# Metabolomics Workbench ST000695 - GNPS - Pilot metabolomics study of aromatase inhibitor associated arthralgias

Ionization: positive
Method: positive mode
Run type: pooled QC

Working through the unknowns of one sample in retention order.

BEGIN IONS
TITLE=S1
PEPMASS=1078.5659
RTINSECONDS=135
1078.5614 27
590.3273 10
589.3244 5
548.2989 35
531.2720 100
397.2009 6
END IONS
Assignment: Best ion formula, uncertain: C66H80NO12+. Another ion of the same compound would help confirm this. Some main peaks are unassigned, so the spectrum may be mixed.

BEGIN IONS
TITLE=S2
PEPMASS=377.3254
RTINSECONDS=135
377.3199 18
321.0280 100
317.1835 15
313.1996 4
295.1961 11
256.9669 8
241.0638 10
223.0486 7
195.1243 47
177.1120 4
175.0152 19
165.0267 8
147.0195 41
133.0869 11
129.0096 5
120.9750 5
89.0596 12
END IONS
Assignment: Best ion formula, uncertain: C21H45O5+.

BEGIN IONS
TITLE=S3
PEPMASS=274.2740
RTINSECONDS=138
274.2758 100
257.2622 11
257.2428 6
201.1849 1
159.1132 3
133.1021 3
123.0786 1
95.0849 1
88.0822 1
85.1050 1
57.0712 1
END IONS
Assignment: Best ion formula, uncertain: C16H36NO2+. A better scan would help confirm this.

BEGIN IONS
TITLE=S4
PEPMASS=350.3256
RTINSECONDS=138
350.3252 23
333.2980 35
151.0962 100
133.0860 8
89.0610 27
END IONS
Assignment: [M+NH4]+ of C19H40O4; a weak lead is 2-[2-(2-tridecoxyethoxy)ethoxy]ethanol, CCCCCCCCCCCCCOCCOCCOCCO or something close to it. Class: Organooxygen compounds.
Fragment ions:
  m/z 350.3252 C19H44NO4+ precursor
  m/z 151.0962 C6H15O4+
Possible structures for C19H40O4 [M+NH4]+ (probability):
  2-[2-(2-tridecoxyethoxy)ethoxy]ethanol, CCCCCCCCCCCCCOCCOCCOCCO, p=0.51
  something else, p=0.49

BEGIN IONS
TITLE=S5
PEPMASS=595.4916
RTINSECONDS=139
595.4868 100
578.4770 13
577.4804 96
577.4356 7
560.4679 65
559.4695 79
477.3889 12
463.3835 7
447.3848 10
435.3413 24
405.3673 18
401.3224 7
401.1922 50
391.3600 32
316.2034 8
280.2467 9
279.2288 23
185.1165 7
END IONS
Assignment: The ion is C36H67O6+. A better scan would help confirm this.

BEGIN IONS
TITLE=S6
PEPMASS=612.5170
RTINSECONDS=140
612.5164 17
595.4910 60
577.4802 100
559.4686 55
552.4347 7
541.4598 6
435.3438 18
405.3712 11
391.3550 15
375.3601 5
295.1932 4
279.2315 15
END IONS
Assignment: Best ion formula, uncertain: C36H70NO6+. Another ion of the same compound would help confirm this.

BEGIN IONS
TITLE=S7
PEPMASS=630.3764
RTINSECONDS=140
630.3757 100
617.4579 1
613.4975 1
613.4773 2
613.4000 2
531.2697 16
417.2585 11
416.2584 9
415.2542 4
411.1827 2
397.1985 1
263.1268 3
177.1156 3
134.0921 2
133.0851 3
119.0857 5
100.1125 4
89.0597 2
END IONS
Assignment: By mass alone: 119.0857 C9H11+, 100.1125 C6H14N+, 89.0597 C4H9O2+.

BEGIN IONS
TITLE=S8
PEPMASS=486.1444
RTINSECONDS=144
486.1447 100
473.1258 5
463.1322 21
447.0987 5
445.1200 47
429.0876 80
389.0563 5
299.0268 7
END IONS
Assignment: Reads as siloxane background ion.

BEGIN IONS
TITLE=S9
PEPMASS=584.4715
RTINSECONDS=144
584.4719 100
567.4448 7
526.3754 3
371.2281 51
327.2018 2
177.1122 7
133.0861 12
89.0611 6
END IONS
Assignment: [M+NH4]+ of C30H62O9; a weak lead is CCCCCCCCCCCCCCOCCOCCOCCOCCOCCOCCOCCOCCO or something close to it.
Fragment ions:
  m/z 584.4719 C30H66NO9+ precursor
  m/z 371.2281 C16H35O9+
  m/z 327.2018 C14H31O8+
  m/z 177.1122 C8H17O4+
  m/z 133.0861 C6H13O3+
  m/z 89.0611 C4H9O2+
Possible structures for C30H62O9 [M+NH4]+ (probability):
  CCCCCCCCCCCCCCOCCOCCOCCOCCOCCOCCOCCOCCO, p=0.39
  CCCCCCCCCCCCC(C)OCCOCCOCCOCCOCCOCCOCCOCCO (in silico), p=0.05
  something else, p=0.56

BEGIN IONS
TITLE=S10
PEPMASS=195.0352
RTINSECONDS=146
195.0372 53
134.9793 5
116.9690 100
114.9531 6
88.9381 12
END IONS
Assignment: Reads as inorganic or metal-containing ion.

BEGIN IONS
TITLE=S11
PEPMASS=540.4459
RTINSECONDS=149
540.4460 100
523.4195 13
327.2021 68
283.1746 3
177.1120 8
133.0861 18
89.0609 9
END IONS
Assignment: C28H62NO8+; most likely C28H58O8 as [M+NH4]+. No structure assigned.
Fragment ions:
  m/z 540.4460 C28H62NO8+ precursor
  m/z 523.4195 C28H59O8+ loss of NH3
  m/z 327.2021 C14H31O8+
  m/z 283.1746 C12H27O7+
Possible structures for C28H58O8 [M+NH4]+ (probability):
  CCCCCCCCCCCCCCOCCOCCOCCOCCOCCOCCOCCO, p=0.26
  CCCCCCCCCCCCC(C)OCCOCCOCCOCCOCCOCCOCCO (in silico), p=0.06
  something else, p=0.68

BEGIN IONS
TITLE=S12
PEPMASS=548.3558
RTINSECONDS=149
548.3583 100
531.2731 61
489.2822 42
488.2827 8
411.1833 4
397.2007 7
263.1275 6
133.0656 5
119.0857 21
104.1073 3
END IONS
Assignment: By mass alone: 119.0857 C9H11+, 104.1073 C5H14NO+.

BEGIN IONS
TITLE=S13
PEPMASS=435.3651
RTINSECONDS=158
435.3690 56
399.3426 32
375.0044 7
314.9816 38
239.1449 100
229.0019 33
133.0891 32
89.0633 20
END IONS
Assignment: Best ion formula, uncertain: C24H51O6+. A better scan would help confirm this.

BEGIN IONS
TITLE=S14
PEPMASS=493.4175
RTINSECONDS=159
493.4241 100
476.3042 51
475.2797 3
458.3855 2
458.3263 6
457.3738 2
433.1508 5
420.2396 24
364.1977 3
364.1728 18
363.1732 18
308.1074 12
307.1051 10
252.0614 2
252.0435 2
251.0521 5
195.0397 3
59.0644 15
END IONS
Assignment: Best ion formula, uncertain: C26H57N2O6+. Another ion of the same compound would help confirm this.

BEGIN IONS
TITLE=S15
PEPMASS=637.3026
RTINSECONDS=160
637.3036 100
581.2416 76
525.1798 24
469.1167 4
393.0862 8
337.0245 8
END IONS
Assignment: Best ion formula, uncertain: C33H51O8P2+. Another ion of the same compound would help confirm this.
Fragment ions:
  m/z 637.3036 C33H51O8P2+ precursor
  m/z 581.2416 C29H43O8P2+ loss of C4H8
  m/z 525.1798 C25H35O8P2+
  m/z 469.1167 C21H27O8P2+
  m/z 393.0862 C15H23O8P2+
  m/z 337.0245 C11H15O8P2+

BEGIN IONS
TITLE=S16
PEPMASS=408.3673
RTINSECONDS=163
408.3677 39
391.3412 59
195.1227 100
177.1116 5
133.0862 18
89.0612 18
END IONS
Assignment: [M+NH4]+ of C22H46O5; a weak lead is 2-[2-[2-(2-tetradecoxyethoxy)ethoxy]ethoxy]ethanol, CCCCCCCCCCCCCCOCCOCCOCCOCCO or something close to it.
Fragment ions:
  m/z 408.3677 C22H50NO5+ precursor
  m/z 391.3412 C22H47O5+ loss of NH3
  m/z 195.1227 C8H19O5+
Possible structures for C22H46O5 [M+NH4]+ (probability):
  2-[2-[2-(2-tetradecoxyethoxy)ethoxy]ethoxy]ethanol, CCCCCCCCCCCCCCOCCOCCOCCOCCO, p=0.51
  something else, p=0.49

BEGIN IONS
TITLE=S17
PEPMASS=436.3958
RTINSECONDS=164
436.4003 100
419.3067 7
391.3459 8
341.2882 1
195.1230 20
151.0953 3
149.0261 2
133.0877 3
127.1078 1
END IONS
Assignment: C24H54NO5+; most likely C24H50O5 as [M+NH4]+. No structure assigned.
Fragment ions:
  m/z 436.4003 C24H54NO5+ precursor
  m/z 195.1230 C8H19O5+
Possible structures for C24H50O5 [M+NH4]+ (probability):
  2-[2-[2-(2-hexadecoxyethoxy)ethoxy]ethoxy]ethanol, CCCCCCCCCCCCCCCCOCCOCCOCCOCCO, p=0.47
  something else, p=0.53

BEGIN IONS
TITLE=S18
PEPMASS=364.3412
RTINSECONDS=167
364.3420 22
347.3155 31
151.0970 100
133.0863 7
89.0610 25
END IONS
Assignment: [M+NH4]+ of C20H42O4; probably 2-[2-(2-tetradecoxyethoxy)ethoxy]ethanol, CCCCCCCCCCCCCCOCCOCCOCCO or a near isomer.
Fragment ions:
  m/z 364.3420 C20H46NO4+ precursor
  m/z 347.3155 C20H43O4+ loss of NH3
  m/z 151.0970 C6H15O4+
Possible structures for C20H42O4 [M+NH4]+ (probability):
  2-[2-(2-tetradecoxyethoxy)ethoxy]ethanol, CCCCCCCCCCCCCCOCCOCCOCCO, p=0.72
  something else, p=0.28

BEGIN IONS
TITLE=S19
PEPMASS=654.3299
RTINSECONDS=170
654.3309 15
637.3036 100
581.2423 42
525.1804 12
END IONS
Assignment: Tentatively CC(C)(C)c1ccc(OP2(=O)OCC3(CO2)COP(=O)(Oc2ccc(C(C)(C)C)cc2C(C)(C)C)OC3)c(C(C)(C)C)c1 (C33H50O8P2, [M+NH4]+).
Fragment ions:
  m/z 654.3309 C33H54NO8P2+ precursor
  m/z 637.3036 C33H51O8P2+ loss of NH3
  m/z 581.2423 C29H43O8P2+ loss of C4H11N
  m/z 525.1804 C25H35O8P2+
Possible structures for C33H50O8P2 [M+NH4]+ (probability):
  CC(C)(C)c1ccc(OP2(=O)OCC3(CO2)COP(=O)(Oc2ccc(C(C)(C)C)cc2C(C)(C)C)OC3)c(C(C)(C)C)c1, p=0.63
  something else, p=0.37

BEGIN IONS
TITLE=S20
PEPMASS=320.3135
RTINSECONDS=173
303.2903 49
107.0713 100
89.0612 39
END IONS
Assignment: [M+NH4]+ of C18H38O3; a weak lead is 2-(2-tetradecoxyethoxy)ethanol, CCCCCCCCCCCCCCOCCOCCO or something close to it.
Fragment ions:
  m/z 303.2903 C18H39O3+ loss of NH3
  m/z 107.0713 C4H11O3+
Possible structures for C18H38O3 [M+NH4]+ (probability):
  2-(2-tetradecoxyethoxy)ethanol, CCCCCCCCCCCCCCOCCOCCO, p=0.62
  something else, p=0.38

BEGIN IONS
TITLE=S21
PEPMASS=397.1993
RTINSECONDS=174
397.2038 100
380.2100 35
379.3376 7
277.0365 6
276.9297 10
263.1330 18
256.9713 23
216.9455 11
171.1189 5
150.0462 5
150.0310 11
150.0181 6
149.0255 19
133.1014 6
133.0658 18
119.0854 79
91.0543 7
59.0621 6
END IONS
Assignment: By mass alone: 133.1014 C10H13+, 119.0854 C9H11+, 91.0543 C7H7+.

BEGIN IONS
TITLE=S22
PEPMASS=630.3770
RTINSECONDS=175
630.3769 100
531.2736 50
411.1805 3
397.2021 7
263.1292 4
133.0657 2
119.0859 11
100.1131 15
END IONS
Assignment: By mass alone: 119.0859 C9H11+, 100.1131 C6H14N+. Ranked ion formulas (unconfirmed): C39H52NO6+ 0.31; C32H57NO9P+ 0.09.

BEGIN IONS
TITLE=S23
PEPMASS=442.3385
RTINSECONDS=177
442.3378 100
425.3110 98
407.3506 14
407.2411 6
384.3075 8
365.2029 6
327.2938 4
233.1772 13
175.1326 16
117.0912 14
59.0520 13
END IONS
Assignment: Unassigned.

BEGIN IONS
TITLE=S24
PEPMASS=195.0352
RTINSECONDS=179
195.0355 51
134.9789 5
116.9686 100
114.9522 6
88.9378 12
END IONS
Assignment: Reads as inorganic or metal-containing ion.

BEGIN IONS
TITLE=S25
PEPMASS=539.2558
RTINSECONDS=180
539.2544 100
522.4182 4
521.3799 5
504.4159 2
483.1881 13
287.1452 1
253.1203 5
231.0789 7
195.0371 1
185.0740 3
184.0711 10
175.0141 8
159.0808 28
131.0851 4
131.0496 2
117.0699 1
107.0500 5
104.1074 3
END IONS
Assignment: By mass alone: 107.0500 C7H7O+, 104.1074 C5H14NO+.
